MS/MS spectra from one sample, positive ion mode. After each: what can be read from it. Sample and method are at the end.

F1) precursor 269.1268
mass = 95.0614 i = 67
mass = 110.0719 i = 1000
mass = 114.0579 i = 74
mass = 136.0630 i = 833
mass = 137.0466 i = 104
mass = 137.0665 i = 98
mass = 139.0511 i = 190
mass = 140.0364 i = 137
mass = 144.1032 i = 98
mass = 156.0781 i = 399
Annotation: [M+H]+ of C11H16N4O4; best candidate, uncertain: N-Acetyl-L-carnosine, CC(=O)NCCC(=O)NC(Cc1cnc[nH]1)C(=O)O. Retention 0.4 min.
Peak formulas, by exact mass: 95.0614 C5H7N2+ | 110.0719 C5H8N3+ | 136.0630 C4H10NO4+ | 137.0466 C5H5N4O+ | 139.0511 C6H7N2O2+ | 140.0364 C6H6NO3+ | 144.1032 C7H14NO2+ | 156.0781 C6H10N3O2+
Structure candidates for C11H16N4O4 [M+H]+, most likely first: N-Acetyl-L-carnosine, CC(=O)NCCC(=O)NC(Cc1cnc[nH]1)C(=O)O (0.56) | other (0.44)

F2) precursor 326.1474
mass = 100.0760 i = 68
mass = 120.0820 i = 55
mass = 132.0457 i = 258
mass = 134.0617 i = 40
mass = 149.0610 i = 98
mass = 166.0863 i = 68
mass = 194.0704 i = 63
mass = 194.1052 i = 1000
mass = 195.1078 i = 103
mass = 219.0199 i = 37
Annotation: Mass differences fit C5H8O4 to 194.1052. Low-mass fragments fit 120.0820 C8H10N+. No confident formula. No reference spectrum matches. Retention 0.6 min.

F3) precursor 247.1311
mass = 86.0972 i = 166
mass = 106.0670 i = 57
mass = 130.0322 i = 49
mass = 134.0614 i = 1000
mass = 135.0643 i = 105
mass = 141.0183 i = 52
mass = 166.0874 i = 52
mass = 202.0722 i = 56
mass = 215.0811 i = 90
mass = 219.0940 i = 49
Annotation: Likely formula C10H18N2O5 ([M+H]+, ion C10H19N2O5+). Retention 1.0 min.
Peak formulas, by exact mass: 86.0972 C5H12N+ | 106.0670 C7H8N+ | 134.0614 C8H8NO+ | 166.0874 C9H12NO2+ | 202.0722 C8H12NO5+

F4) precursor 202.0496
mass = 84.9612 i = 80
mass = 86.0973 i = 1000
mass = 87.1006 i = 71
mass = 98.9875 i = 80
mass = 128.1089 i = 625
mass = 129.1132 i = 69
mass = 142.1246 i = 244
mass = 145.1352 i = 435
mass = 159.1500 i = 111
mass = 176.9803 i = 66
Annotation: The ion is C9H9NNaO3+. This ion alone may not settle the call. Much of the strong signal is not assigned to this ion. Retention 1.3 min.

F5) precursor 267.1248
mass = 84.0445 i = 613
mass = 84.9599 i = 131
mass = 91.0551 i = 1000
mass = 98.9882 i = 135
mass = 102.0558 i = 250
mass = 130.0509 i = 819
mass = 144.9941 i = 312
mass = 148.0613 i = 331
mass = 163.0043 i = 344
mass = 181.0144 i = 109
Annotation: Low-mass fragments fit 130.0509 C5H8NO3+, 102.0558 C4H8NO2+, 91.0551 C7H7+. No confident formula. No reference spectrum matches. Retention 2.7 min.

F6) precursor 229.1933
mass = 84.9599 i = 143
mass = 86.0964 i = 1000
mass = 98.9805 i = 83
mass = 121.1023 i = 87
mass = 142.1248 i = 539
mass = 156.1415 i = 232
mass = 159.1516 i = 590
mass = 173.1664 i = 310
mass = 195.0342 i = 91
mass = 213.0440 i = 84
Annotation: Tentative composition C12H25N2O2+. The call may need more than this one scan. Retention 3.0 min.
Peak formulas, by exact mass: 86.0964 C5H12N+ | 121.1023 C9H13+ | 142.1248 C8H16NO+ | 159.1516 C8H19N2O+ | 173.1664 C9H21N2O+
Structure candidates for C12H24N2O2 [M+H]+, most likely first: N-[5-(propanoylamino)pentyl]butanamide, CCCC(=O)NCCCCCNC(=O)CC (0.19) | other (0.81)

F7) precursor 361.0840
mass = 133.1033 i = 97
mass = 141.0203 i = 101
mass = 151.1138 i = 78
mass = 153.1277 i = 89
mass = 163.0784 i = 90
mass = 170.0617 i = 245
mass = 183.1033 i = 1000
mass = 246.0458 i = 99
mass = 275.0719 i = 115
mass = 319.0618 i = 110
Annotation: Low-mass fragments fit 133.1033 C10H13+. Candidate ion formulas, none certain: C12H17N4O7S+ 0.30. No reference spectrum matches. Retention 3.4 min.

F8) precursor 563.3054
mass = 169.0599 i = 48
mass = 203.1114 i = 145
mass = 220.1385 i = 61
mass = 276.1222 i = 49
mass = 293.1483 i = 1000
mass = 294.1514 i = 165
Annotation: Tentative composition C26H44N4NaO8+. Retention 3.5 min.
Peak formulas, by exact mass: 169.0599 C5H10N2NaO3+ | 203.1114 C5H16N4NaO3+

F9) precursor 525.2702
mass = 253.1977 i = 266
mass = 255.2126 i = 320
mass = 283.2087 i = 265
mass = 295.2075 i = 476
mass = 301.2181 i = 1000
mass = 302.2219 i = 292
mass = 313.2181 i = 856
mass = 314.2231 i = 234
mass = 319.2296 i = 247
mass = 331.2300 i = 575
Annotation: Likely formula C27H40O10 ([M+H]+, ion C27H41O10+). Class: Steroids and steroid derivatives. Retention 4.1 min.
Peak formulas, by exact mass: 253.1977 C19H25+ | 255.2126 C19H27+ | 283.2087 C20H27O+ | 295.2075 C21H27O+ | 301.2181 C20H29O2+ | 313.2181 C21H29O2+ | 319.2296 C20H31O3+ | 331.2300 C21H31O3+
Structure candidates for C27H40O10 [M+H]+, most likely first: CC12CC(=O)C3C(CCC4CC(O)CCC43C)C1CCC2C(=O)COC1OC(C(=O)O)C(O)C(O)C1O (0.08) | CC12CC(=O)C3C(CCC4CC(OC5OC(C(=O)O)C(O)C(O)C5O)CCC43C)C1CCC2C(=O)CO (0.07) | CC12CCC(=O)CC1CCC1C2CCC2(C)C1CCC2(O)C(=O)COC1OC(C(=O)O)C(O)C(O)C1O (in silico) (0.03) | other (0.82)

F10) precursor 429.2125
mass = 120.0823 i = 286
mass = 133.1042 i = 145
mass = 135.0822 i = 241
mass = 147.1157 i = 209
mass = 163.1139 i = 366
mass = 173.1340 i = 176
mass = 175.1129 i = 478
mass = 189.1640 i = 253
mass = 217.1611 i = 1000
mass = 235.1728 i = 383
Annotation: Low-mass fragments fit 173.1340 C13H17+, 120.0823 C8H10N+. No confident formula. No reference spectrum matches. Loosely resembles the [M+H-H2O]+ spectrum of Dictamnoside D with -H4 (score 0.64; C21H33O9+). Retention 4.5 min.

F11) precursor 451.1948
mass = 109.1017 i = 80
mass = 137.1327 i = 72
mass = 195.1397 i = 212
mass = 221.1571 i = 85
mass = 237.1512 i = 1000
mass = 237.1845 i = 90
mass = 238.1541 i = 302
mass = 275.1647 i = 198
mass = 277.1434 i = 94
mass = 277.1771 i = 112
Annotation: Tentative composition C21H32NaO9+. A better scan would help confirm this. Retention 4.5 min.
Peak formulas, by exact mass: 109.1017 C8H13+ | 137.1327 C10H17+ | 195.1397 C12H19O2+ | 221.1571 C14H21O2+ | 237.1512 C14H21O3+ | 237.1845 C13H26NaO2+ | 275.1647 C15H24NaO3+

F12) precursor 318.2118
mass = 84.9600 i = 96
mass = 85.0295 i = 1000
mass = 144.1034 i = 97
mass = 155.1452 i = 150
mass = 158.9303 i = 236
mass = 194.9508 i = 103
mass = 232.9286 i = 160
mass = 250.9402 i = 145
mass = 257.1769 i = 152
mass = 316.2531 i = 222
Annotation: Low-mass fragments fit 155.1452 C10H19O+, 85.0295 C4H5O2+. No confident formula. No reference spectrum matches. Retention 4.9 min.

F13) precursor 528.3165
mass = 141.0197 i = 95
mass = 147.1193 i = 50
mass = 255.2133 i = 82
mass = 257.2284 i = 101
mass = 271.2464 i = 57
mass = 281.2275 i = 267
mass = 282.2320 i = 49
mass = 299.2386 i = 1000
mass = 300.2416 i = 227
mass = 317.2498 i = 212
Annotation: [M+NH4]+ of C27H42O9; a weak lead is 17alpha-hydroxypregnanolone glucuronide, CC(=O)C1(O)CCC2C3CCC4CC(OC5OC(C(=O)O)C(O)C(O)C5O)CCC4(C)C3CCC21C or something close to it. Retention 4.9 min.
Peak formulas, by exact mass: 141.0197 C6H5O4+ | 147.1193 C11H15+ | 255.2133 C19H27+ | 257.2284 C19H29+ | 271.2464 C20H31+ | 281.2275 C21H29+ | 299.2386 C21H31O+ | 317.2498 C21H33O2+
Structure candidates for C27H42O9 [M+NH4]+, most likely first: 17alpha-hydroxypregnanolone glucuronide, CC(=O)C1(O)CCC2C3CCC4CC(OC5OC(C(=O)O)C(O)C(O)C5O)CCC4(C)C3CCC21C (0.41) | CC12CCC(OC3OC(C(=O)O)C(O)C(O)C3O)CC1CCC1C2CCC2(C)C(C(=O)CO)CCC12 (0.03) | CC12CCC(O)CC1CCC1C2CCC2(C)C(C(=O)COC3OC(C(=O)O)C(O)C(O)C3O)CCC12 (0.03) | other (0.53)

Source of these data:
Organism or sample type: Homo sapiens
Instrument: impact
Method: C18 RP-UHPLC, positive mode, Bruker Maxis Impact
Material: Urine
Clinical group: type 1 diabetes
Dataset: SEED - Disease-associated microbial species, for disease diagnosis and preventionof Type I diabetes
